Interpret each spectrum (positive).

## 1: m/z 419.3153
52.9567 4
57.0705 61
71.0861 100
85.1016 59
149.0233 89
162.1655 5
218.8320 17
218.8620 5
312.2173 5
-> Ion C26H43O4+, likely [M+H]+ of C26H42O4; structure open. Likely class: Benzene and substituted derivatives. (p = 0.97). Eluted at 575 s.
Peaks:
149.0233 C8H5O3+
85.1016 C6H13+
71.0861 C5H11+
57.0705 C4H9+
Structure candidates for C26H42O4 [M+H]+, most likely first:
Diisononyl phthalate, CC(C)CCCCCCOC(=O)c1ccccc1C(=O)OCCCCCCC(C)C: 0.30
Bis(3,5,5-trimethylhexyl) phthalate, CC(CCOC(=O)c1ccccc1C(=O)OCCC(C)CC(C)(C)C)CC(C)(C)C: 0.05
bis(2,4-dimethylheptyl) benzene-1,2-dicarboxylate, CCCC(C)CC(C)COC(=O)c1ccccc1C(=O)OCC(C)CC(C)CCC: 0.03
none of these: 0.62

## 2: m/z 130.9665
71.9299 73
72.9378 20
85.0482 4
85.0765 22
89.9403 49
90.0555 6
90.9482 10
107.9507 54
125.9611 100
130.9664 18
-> Likely inorganic or metal-containing ion. (p = 0.80). Eluted at 553 s.

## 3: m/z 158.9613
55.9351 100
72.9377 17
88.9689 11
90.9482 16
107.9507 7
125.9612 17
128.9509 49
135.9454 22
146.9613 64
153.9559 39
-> Likely inorganic or metal-containing ion. (p = 0.80). Eluted at 574 s.

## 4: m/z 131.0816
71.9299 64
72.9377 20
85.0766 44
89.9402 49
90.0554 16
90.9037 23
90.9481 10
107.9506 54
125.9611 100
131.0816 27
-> Ion C5H11N2O2+, likely [M+H]+ of C5H10N2O2; structure open. Much of the strong signal is not assigned to this ion. Eluted at 566 s.

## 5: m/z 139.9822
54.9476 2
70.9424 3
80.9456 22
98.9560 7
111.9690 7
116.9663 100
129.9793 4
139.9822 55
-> Likely inorganic or metal-containing ion. (p = 0.80). Eluted at 584 s.

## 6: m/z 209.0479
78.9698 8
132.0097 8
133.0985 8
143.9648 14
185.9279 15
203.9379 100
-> Likely inorganic or metal-containing ion. A better scan would help confirm this. (p = 0.78). Eluted at 576 s.

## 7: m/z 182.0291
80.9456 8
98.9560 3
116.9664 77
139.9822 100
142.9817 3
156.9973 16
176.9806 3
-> Likely inorganic or metal-containing ion. (p = 0.80). Eluted at 562 s.

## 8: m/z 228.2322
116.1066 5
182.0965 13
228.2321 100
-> Composition C14H30NO+; not identified further. A better scan would help confirm this. Eluted at 582 s.

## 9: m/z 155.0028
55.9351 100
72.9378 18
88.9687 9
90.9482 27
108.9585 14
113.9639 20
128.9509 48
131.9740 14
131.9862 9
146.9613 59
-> Likely inorganic or metal-containing ion. (p = 0.80). Eluted at 547 s.

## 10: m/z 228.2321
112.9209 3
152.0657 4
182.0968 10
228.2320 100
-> Tentative composition C14H30NO+. A better scan would help confirm this. Eluted at 550 s.

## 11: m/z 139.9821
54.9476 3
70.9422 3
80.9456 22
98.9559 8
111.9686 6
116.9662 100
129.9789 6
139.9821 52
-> Likely inorganic or metal-containing ion. (p = 0.80). Eluted at 548 s.

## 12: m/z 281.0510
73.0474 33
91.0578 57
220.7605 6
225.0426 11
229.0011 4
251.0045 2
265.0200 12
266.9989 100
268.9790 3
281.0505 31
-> Likely siloxane background ion. (p = 0.95). Eluted at 571 s.

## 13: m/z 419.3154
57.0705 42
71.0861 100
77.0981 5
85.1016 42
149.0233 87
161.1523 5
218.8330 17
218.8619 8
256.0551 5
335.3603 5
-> Ion C26H43O4+, likely [M+H]+ of C26H42O4; structure open. Likely class: Benzene and substituted derivatives. (p = 0.97). Eluted at 554 s.
Peaks:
149.0233 C8H5O3+
85.1016 C6H13+
71.0861 C5H11+
57.0705 C4H9+
Structure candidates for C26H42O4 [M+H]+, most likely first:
Diisononyl phthalate, CC(C)CCCCCCOC(=O)c1ccccc1C(=O)OCCCCCCC(C)C: 0.30
Bis(3,5,5-trimethylhexyl) phthalate, CC(CCOC(=O)c1ccccc1C(=O)OCCC(C)CC(C)(C)C)CC(C)(C)C: 0.05
bis(2,4-dimethylheptyl) benzene-1,2-dicarboxylate, CCCC(C)CC(C)COC(=O)c1ccccc1C(=O)OCC(C)CC(C)CCC: 0.03
none of these: 0.62

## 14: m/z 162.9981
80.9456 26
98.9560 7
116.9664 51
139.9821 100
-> Likely inorganic or metal-containing ion. (p = 0.80). Eluted at 582 s.

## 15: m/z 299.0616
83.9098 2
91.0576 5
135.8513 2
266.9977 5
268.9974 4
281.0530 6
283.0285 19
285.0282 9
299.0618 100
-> Likely metal adduct ion. (p = 0.52). Eluted at 592 s.

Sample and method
Listed for the study as a whole: Botrytis cinerea, Bacillus subtilis
Acquired on: Q Exactive HF
Method: C18 LC-MS positive mode, Q Exactive HF, DDA
Project: Botrytis-Bacillus - Interaction
Keywords: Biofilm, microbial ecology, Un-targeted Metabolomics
